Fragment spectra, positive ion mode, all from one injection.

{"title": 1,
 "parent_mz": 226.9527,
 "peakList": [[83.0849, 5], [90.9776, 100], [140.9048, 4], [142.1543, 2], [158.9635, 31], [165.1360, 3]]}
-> Probably not a sample metabolite as such: salt cluster ion, C3HO4F3Na3+. (p = 0.97). Eluted at 551 s.

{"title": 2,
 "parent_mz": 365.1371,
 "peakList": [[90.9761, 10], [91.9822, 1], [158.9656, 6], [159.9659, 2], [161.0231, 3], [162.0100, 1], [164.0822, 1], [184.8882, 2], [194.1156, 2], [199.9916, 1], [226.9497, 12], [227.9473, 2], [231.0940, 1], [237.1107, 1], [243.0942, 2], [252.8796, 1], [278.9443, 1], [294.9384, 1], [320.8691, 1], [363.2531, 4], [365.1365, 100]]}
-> Tentative composition C22H21O5+. May be an in-source fragment. Eluted at 552 s.

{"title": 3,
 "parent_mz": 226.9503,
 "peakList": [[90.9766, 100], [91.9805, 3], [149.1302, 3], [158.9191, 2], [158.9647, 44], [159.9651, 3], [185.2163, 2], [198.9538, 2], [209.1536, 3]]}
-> Probably not a sample metabolite as such: salt cluster ion, C3HO4F3Na3+. This scan alone may not settle the call. (p = 0.95). Eluted at 554 s.

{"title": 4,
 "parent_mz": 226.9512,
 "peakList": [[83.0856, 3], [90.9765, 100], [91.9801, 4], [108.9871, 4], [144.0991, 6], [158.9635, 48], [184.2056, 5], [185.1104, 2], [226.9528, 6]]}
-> Likely inorganic or metal-containing ion. (p = 0.80). Eluted at 555 s.

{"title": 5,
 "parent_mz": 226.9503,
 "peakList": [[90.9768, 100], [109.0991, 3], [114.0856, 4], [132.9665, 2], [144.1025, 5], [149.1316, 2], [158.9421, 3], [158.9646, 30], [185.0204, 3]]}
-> Probably not a sample metabolite as such: salt cluster ion, C3H3O6Na4+. This scan alone may not settle the call. (p = 0.95). Eluted at 556 s.

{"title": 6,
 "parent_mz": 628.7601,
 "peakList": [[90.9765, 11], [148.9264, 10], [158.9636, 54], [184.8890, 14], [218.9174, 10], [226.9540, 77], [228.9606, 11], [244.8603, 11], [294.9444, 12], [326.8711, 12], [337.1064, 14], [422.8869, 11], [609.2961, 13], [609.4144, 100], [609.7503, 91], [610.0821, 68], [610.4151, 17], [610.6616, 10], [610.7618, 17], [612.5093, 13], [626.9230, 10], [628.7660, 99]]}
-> Likely inorganic or metal-containing ion. (p = 0.65). Eluted at 562 s.

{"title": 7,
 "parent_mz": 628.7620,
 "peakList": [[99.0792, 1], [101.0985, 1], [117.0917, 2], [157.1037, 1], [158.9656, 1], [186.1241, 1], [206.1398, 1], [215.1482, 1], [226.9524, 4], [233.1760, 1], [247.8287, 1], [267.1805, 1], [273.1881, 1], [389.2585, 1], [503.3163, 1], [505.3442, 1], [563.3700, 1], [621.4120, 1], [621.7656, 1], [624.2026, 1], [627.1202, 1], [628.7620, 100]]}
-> Likely inorganic or metal-containing ion. This scan alone may not settle the call. (p = 0.78). Eluted at 569 s.

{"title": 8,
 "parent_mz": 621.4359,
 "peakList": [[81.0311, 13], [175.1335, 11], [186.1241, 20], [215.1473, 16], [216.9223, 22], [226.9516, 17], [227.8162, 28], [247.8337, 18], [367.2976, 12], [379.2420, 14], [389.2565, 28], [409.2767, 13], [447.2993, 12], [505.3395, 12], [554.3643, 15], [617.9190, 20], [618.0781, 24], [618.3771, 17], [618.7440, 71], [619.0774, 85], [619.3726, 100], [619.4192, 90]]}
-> Tentative composition C36H61O8+. Much of the strong signal is not assigned to this ion. Eluted at 569 s.

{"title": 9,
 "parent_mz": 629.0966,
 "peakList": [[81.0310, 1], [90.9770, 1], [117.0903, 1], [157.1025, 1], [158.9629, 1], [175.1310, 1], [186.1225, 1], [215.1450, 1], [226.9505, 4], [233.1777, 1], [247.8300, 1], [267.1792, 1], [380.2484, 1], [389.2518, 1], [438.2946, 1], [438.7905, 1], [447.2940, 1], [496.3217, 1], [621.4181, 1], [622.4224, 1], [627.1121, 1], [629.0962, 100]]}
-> Likely inorganic or metal-containing ion. This scan alone may not settle the call. (p = 0.76). Eluted at 570 s.

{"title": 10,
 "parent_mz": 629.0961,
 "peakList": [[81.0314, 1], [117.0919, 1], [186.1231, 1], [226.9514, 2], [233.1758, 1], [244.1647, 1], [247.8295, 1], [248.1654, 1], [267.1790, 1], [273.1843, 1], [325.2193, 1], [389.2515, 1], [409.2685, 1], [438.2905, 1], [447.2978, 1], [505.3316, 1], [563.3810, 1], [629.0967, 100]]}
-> Likely inorganic or metal-containing ion. This scan alone may not settle the call. (p = 0.68). Eluted at 572 s.

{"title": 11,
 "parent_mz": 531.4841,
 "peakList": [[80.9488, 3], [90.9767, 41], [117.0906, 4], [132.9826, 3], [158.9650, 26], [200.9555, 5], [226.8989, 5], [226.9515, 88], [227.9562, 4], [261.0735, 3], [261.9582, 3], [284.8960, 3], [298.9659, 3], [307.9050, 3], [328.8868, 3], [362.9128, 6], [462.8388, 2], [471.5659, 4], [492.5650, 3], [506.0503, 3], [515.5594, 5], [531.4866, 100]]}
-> Tentative composition C32H64N2NaO2+. Another ion of the same compound would help confirm this. Much of the strong signal is not assigned to this ion. Eluted at 579 s.

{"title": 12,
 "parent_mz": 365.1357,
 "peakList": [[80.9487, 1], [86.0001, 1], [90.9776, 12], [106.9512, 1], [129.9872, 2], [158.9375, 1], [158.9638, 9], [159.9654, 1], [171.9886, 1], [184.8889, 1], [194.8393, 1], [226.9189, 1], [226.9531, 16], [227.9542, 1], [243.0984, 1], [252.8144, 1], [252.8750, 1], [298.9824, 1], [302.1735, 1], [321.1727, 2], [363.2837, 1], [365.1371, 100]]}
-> Tentative composition C20H22NaO5+. This scan alone may not settle the call. Eluted at 580 s.

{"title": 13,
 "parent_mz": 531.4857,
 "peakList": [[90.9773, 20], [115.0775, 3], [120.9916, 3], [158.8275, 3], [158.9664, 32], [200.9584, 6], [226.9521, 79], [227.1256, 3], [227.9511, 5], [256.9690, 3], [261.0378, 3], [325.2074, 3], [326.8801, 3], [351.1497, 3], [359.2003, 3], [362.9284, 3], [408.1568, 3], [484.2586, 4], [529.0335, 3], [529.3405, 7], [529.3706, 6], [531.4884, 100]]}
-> Tentative composition C32H64N2NaO2+. Another ion of the same compound would help confirm this. Eluted at 581 s.

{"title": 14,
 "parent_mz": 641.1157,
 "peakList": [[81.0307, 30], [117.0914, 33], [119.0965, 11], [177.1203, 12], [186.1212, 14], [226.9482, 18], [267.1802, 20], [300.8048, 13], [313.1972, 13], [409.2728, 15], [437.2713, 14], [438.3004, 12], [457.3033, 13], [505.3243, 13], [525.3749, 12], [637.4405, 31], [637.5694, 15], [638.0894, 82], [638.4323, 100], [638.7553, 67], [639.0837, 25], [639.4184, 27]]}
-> Tentative composition C30H25O16+. This scan alone may not settle the call. Much of the strong signal is not assigned to this ion. Eluted at 582 s.

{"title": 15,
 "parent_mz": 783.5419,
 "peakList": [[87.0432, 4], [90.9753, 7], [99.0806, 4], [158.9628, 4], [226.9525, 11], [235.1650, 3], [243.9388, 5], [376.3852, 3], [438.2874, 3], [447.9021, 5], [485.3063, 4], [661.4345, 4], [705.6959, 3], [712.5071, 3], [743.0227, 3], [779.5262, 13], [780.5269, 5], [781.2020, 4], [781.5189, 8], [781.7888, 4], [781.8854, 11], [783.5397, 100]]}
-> Fragments with one fitting formula: 99.0806 C6H11O+, 87.0432 C4H7O2+. Eluted at 582 s.

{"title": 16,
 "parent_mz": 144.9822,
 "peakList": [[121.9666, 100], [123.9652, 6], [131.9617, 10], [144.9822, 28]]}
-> Likely inorganic or metal-containing ion. (p = 0.80). Eluted at 592 s.

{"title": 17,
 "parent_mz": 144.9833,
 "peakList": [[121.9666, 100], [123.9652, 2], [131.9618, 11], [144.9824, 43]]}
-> Tentative composition C5H2N2NaS+. This scan alone may not settle the call. Much of the strong signal is not assigned to this ion. Eluted at 593 s.

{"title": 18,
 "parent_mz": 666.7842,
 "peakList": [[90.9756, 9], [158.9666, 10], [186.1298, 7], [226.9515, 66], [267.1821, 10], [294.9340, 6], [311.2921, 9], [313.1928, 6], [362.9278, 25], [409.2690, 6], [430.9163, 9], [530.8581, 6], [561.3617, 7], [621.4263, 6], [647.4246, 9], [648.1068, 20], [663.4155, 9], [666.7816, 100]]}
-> Likely inorganic or metal-containing ion. (p = 0.80). Eluted at 594 s.

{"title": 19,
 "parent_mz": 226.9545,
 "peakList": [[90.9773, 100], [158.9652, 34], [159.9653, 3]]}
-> Probably not a sample metabolite as such: salt cluster ion, C3HO4F3Na3+. (p = 0.97). Eluted at 594 s.

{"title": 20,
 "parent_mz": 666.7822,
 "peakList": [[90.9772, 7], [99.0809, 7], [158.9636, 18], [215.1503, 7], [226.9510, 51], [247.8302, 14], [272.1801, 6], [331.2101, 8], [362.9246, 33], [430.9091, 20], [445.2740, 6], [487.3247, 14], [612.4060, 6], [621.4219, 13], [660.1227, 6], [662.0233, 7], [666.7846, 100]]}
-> Likely inorganic or metal-containing ion. This scan alone may not settle the call. (p = 0.78). Eluted at 595 s.

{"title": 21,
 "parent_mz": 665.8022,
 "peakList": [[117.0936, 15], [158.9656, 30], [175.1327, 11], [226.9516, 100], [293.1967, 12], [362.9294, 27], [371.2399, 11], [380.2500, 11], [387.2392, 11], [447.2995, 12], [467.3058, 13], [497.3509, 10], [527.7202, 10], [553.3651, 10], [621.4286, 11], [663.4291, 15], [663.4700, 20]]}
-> Likely inorganic or metal-containing ion. This scan alone may not settle the call. (p = 0.78). Eluted at 595 s.

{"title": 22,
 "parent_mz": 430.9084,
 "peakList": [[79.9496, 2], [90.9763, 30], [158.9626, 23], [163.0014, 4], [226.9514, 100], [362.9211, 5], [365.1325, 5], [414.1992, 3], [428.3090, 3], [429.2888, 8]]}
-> Likely inorganic or metal-containing ion. (p = 0.80). Eluted at 596 s.

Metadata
Acquired on: maXis
Study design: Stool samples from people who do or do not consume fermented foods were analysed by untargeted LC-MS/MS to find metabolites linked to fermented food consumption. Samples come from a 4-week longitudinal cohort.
Run type: blank
Dataset: Danone fermentation study
